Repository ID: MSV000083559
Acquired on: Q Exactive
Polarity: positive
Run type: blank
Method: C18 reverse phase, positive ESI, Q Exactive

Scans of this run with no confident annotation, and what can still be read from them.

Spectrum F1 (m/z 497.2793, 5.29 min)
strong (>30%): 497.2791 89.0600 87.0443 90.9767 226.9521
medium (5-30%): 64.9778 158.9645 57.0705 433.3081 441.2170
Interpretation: Tentative composition C28H43NaO4P+. Another ion of the same compound would help confirm this.

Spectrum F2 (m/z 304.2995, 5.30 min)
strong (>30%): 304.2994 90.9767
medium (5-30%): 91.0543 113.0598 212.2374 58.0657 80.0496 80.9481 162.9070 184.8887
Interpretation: The ion is C21H38N+. A better scan would help confirm this.

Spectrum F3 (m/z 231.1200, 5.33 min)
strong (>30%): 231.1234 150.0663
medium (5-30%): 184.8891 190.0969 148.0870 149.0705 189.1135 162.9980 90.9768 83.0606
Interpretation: Fragments with one fitting formula: 148.0870 C8H10N3+, 83.0606 C4H7N2+. No formula scored well. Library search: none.

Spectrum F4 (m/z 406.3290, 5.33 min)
strong (>30%): 406.3295 [C23H45NNaO3+ (precursor)] 360.3242 [C22H43NNaO+ loss of CH2O2]
medium (5-30%): 361.3268 184.8890 89.0599 90.9767 133.0857 57.0704 [C4H9+] 195.1225
weak (<5%): 71.0860 [C5H11+]
Interpretation: C23H45NNaO3+; most likely C23H45NO3 as [M+Na]+. No structure assigned. Another ion of the same compound would help confirm this.

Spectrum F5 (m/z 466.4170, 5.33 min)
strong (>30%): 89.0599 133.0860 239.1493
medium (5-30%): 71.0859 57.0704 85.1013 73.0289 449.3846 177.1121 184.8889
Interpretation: Fragments with one fitting formula: 133.0860 C6H13O3+, 89.0599 C4H9O2+, 85.1013 C6H13+, 73.0289 C3H5O2+, 71.0859 C5H11+, 57.0704 C4H9+. No formula scored well. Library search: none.

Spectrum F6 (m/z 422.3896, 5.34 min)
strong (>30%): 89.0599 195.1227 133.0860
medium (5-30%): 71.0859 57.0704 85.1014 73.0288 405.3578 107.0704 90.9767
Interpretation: Fragments with one fitting formula: 107.0704 C4H11O3+, 89.0599 C4H9O2+, 85.1014 C6H13+, 73.0288 C3H5O2+, 71.0859 C5H11+, 57.0704 C4H9+. No formula scored well. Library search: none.

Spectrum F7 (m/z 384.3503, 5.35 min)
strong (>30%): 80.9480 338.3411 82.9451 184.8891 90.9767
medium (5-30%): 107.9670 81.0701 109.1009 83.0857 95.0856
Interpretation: Fragments with one fitting formula: 109.1009 C8H13+, 95.0856 C7H11+, 83.0857 C6H11+, 81.0701 C6H9+. No formula scored well. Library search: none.

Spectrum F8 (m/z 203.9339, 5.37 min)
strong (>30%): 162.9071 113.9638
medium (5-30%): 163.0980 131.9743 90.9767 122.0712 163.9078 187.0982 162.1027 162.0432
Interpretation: Likely inorganic or metal-containing ion. A better scan would help confirm this.

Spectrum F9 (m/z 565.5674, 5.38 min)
strong (>30%): 282.2790 [C18H36NO+] 310.3087 309.3259 [C20H41N2+] 281.2947 [C18H37N2+]
medium (5-30%): 283.2826 327.3363 [C20H43N2O+] 226.9514 299.3061 [C18H39N2O+] 184.8890 311.3137
Interpretation: [M+H]+ of C36H72N2O2; probably N-[2-(hexadecanoylamino)ethyl]octadecanamide, CCCCCCCCCCCCCCCCCC(=O)NCCNC(=O)CCCCCCCCCCCCCCC or a near isomer. Likely class: Fatty Acyls. A better scan would help confirm this.
Candidates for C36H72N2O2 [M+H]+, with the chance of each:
  N-[2-(hexadecanoylamino)ethyl]octadecanamide, CCCCCCCCCCCCCCCCCC(=O)NCCNC(=O)CCCCCCCCCCCCCCC 0.73
  something else 0.27

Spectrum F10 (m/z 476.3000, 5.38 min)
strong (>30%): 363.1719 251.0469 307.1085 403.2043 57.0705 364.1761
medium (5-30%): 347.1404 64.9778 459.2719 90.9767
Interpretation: C28H44O4P+; most likely C28H43O4P as [M+H]+. No structure assigned. Likely class: Organic phosphoric acids and derivatives. What was isolated is the M+1 isotope of that ion.

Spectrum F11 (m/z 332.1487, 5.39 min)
strong (>30%): 149.0599 [C9H9O2+]
medium (5-30%): 150.0632 105.0336 [C7H5O+] 91.0543 [C7H7+]
Interpretation: [M+NH4]+ of C18H18O5; best candidate, uncertain: Diethylene glycol dibenzoate, O=C(OCCOCCOC(=O)c1ccccc1)c1ccccc1. Likely class: Benzene and substituted derivatives.
Candidates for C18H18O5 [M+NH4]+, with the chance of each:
  Diethylene glycol dibenzoate, O=C(OCCOCCOC(=O)c1ccccc1)c1ccccc1 0.70
  something else 0.30

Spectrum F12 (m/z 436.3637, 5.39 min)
strong (>30%): 89.0598 73.0287 [C3H5O2+] 195.1229 [C8H19O5+] 133.0861 57.0704 [C4H9+] 71.0859 [C5H11+]
medium (5-30%): 85.1014 [C6H13+] 391.3424 [C22H47O5+ loss of CH3NO] 223.1180 [C9H19O6+] 184.8891
Interpretation: C23H50NO6+; most likely C23H46O6 as [M+NH4]+. No structure assigned. Likely class: Carboxylic acids and derivatives.
Candidates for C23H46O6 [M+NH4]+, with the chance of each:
  CCCCCCCCCCCCCCOCCOCCOCCOCCOC=O (in silico) 0.21
  something else 0.79

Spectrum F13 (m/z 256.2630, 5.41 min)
strong (>30%): 256.2635 [C16H34NO+ (precursor)]
medium (5-30%): 84.0811 [C5H10N+] 69.0704 [C5H9+] 70.0656 [C4H8N+] 83.0856 [C6H11+] 89.0598 55.0548 [C4H7+] 97.1012 [C7H13+] 239.1489 133.0860
Interpretation: Tentative composition C16H34NO+.

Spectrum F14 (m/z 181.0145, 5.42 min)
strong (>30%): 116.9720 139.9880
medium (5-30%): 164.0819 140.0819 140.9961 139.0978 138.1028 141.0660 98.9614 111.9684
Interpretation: Likely nickel adduct ion: NiC6H9N3+.

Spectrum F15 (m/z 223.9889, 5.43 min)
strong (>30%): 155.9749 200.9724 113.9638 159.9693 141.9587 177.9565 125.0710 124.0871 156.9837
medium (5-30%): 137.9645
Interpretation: Likely inorganic or metal-containing ion.

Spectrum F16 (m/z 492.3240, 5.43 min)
strong (>30%): 363.1723 [C20H28O4P+] 307.1089 [C16H20O4P+] 251.0468 [C12H12O4P+] 419.2349 [C24H36O4P+ loss of C4H11N]
medium (5-30%): 364.1755 475.2976 [C28H44O4P+ loss of NH3] 420.2375 57.0704 [C4H9+] 308.1125 252.0503
Interpretation: [M+NH4]+ of C28H43O4P; best candidate, uncertain: bis(2,4-ditert-butylphenyl) hydrogen phosphate, CC(C)(C)c1ccc(OP(=O)(O)Oc2ccc(C(C)(C)C)cc2C(C)(C)C)c(C(C)(C)C)c1. Likely class: Organic phosphoric acids and derivatives.
Candidates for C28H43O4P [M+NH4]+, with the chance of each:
  bis(2,4-ditert-butylphenyl) hydrogen phosphate, CC(C)(C)c1ccc(OP(=O)(O)Oc2ccc(C(C)(C)C)cc2C(C)(C)C)c(C(C)(C)C)c1 0.64
  bis(2,6-ditert-butylphenyl) hydrogen phosphate, CC(C)(C)c1cccc(C(C)(C)C)c1OP(=O)(O)Oc1c(C(C)(C)C)cccc1C(C)(C)C 0.04
  bis(3,5-ditert-butylphenyl) hydrogen phosphate, CC(C)(C)c1cc(OP(=O)(O)Oc2cc(C(C)(C)C)cc(C(C)(C)C)c2)cc(C(C)(C)C)c1 0.03
  something else 0.29

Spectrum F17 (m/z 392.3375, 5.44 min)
strong (>30%): 73.0288 [C3H5O2+] 149.0237 151.0966 [C6H15O4+] 57.0705 [C4H9+] 89.0599 71.0860 [C5H11+]
medium (5-30%): 184.8888 179.0915 [C7H15O5+] 85.1013 [C6H13+] 133.0859
Interpretation: C21H46NO5+; most likely C21H42O5 as [M+NH4]+. No structure assigned.
Candidates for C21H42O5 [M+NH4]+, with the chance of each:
  CCCCCCCCCCCCCCOCCOCCOCCOC=O (in silico) 0.19
  something else 0.81

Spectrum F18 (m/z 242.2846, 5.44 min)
strong (>30%): 242.2844 [C16H36N+ (precursor)] 57.0704 [C4H9+]
medium (5-30%): 184.8892 71.0859 [C5H11+] 85.1015 [C6H13+] 178.9598 90.9767
weak (<5%): 107.9671 100.1120 [C6H14N+] 114.9565
Interpretation: The ion is C16H36N+. Likely class: Organonitrogen compounds. A better scan would help confirm this.

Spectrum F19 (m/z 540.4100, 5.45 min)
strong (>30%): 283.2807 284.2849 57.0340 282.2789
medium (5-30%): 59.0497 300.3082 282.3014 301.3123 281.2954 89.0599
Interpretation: Fragments with one fitting formula: 89.0599 C4H9O2+, 59.0497 C3H7O+, 57.0340 C3H5O+. No formula scored well. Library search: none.

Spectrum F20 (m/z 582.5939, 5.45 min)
strong (>30%): 282.2782 [C18H36NO+] 281.2949 [C18H37N2+]
medium (5-30%): 299.3052 [C18H39N2O+] 283.2823 537.5355 [C34H69N2O2+ loss of C2H7N] 538.5391
weak (<5%): 300.3084
Interpretation: [M+NH4]+ of C36H72N2O2; a weak lead is N-[2-(hexadecanoylamino)ethyl]octadecanamide, CCCCCCCCCCCCCCCCCC(=O)NCCNC(=O)CCCCCCCCCCCCCCC or something close to it.
Candidates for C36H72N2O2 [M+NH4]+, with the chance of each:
  N-[2-(hexadecanoylamino)ethyl]octadecanamide, CCCCCCCCCCCCCCCCCC(=O)NCCNC(=O)CCCCCCCCCCCCCCC 0.50
  something else 0.50

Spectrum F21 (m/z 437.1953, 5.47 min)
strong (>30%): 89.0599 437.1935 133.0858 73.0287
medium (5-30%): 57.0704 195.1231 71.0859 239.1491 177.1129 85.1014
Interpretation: Candidate ion formulas, none certain: C26H29O6+ (score 0.64, explains 71%); C18H33N2O8S+ (score 0.09, explains 81%). Under C26H29O6+: assigned ions: 195.1231 C8H19O5+, 85.1014 C6H13+, 73.0287 C3H5O2+, 71.0859 C5H11+, 57.0704 C4H9+. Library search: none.

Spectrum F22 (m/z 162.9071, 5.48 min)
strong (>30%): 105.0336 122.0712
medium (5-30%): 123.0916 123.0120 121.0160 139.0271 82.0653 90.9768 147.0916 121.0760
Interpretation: No formula scored well. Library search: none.

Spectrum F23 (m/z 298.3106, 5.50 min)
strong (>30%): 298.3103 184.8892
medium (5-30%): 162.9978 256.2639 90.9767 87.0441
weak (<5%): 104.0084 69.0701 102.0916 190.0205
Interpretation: Tentative composition C19H40NO+. This spectrum alone may not be enough to confirm it.

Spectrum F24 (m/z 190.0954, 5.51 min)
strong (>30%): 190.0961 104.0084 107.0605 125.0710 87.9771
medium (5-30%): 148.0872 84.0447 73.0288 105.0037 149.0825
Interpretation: Fragments with one fitting formula: 107.0605 C6H7N2+, 84.0447 C4H6NO+. No formula scored well. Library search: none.

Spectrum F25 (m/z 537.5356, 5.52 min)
strong (>30%): 282.2783 [C18H36NO+] 281.2949 [C18H37N2+]
medium (5-30%): 299.3052 [C18H39N2O+] 283.2823 537.5357 [C34H69N2O2+ (precursor)]
weak (<5%): 300.3084
Interpretation: [M+H]+ of C34H68N2O2; a weak lead is N-[2-(hexadecanoylamino)ethyl]hexadecanamide, CCCCCCCCCCCCCCCC(=O)NCCNC(=O)CCCCCCCCCCCCCCC or something close to it. Likely class: Fatty Acyls.
Candidates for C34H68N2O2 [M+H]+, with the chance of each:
  N-[2-(hexadecanoylamino)ethyl]hexadecanamide, CCCCCCCCCCCCCCCC(=O)NCCNC(=O)CCCCCCCCCCCCCCC 0.68
  something else 0.32

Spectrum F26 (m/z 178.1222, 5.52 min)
strong (>30%): 178.1222 [C11H16NO+ (precursor)] 119.0493 [C8H7O+ loss of C3H9N]
medium (5-30%): 58.0656 [C3H8N+] 136.0867 91.0542 [C7H7+ loss of C4H9NO] 137.0707 126.0663 88.0218 137.0821 120.0526
Interpretation: C11H16NO+; most likely C11H15NO as [M+H]+. No structure assigned. A better scan would help confirm this.

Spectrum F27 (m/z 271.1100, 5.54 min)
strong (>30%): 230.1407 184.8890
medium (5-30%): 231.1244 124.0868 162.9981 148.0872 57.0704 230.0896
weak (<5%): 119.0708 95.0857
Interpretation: Fragments with one fitting formula: 57.0704 C4H9+. No formula scored well. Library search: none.

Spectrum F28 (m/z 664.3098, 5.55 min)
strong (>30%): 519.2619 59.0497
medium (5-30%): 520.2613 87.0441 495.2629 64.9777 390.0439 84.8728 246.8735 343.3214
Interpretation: Fragments with one fitting formula: 87.0441 C4H7O2+, 59.0497 C3H7O+. Candidate ion formulas, none certain: C35H47NNaO10+ (score 0.13, explains 78%). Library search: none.

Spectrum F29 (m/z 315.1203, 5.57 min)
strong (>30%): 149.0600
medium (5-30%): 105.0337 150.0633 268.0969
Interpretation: No formula scored well. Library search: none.

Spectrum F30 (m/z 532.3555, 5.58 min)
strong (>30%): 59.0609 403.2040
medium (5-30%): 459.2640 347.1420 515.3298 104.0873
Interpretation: Tentative composition C31H51NO4P+. Another ion of the same compound would help confirm this. Some main peaks are unassigned, so the spectrum may be mixed.

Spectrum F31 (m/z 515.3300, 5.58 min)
strong (>30%): 363.1726 [C20H28O4P+] 307.1091 [C16H20O4P+] 251.0469 [C12H12O4P+] 419.2366 [C24H36O4P+ loss of C7H12]
medium (5-30%): 403.2056 [C23H32O4P+] 57.0704 [C4H9+] 347.1418 [C19H24O4P+] 459.2669 [C27H40O4P+ loss of C4H8]
Interpretation: C31H48O4P+; most likely C31H47O4P as [M+H]+. No structure assigned.
Candidates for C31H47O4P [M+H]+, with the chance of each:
  C=C(C)OP(=O)(Oc1ccc(C(C)(C)C)cc1C(C)(C)C)Oc1ccc(C(C)(C)C)cc1C(C)(C)C (in silico) 0.15
  CC=COP(=O)(Oc1ccc(C(C)(C)C)cc1C(C)(C)C)Oc1ccc(C(C)(C)C)cc1C(C)(C)C (in silico) 0.03
  something else 0.82

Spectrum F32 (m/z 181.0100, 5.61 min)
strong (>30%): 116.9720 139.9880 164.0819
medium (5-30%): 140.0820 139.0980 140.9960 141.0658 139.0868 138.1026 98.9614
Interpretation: No formula scored well. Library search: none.

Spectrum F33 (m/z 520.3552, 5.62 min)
strong (>30%): 363.1724 [C20H28O4P+] 307.1089 [C16H20O4P+] 419.2350 [C24H36O4P+] 251.0469 [C12H12O4P+]
medium (5-30%): 364.1748 475.2966 [C28H44O4P+ loss of C2H7N] 59.0496 [C3H7O+] 420.2378 57.0705 [C4H9+] 492.4085
Interpretation: [M+NH4]+ of C30H47O4P; best candidate, uncertain: bis(2,4-ditert-butylphenyl) ethyl phosphate, CCOP(=O)(Oc1ccc(C(C)(C)C)cc1C(C)(C)C)Oc1ccc(C(C)(C)C)cc1C(C)(C)C.
Candidates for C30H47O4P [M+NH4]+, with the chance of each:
  bis(2,4-ditert-butylphenyl) ethyl phosphate, CCOP(=O)(Oc1ccc(C(C)(C)C)cc1C(C)(C)C)Oc1ccc(C(C)(C)C)cc1C(C)(C)C 0.66
  something else 0.34

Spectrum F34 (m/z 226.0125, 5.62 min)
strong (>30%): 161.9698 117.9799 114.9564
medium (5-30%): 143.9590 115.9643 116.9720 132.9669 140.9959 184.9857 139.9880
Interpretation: Likely inorganic or metal-containing ion.
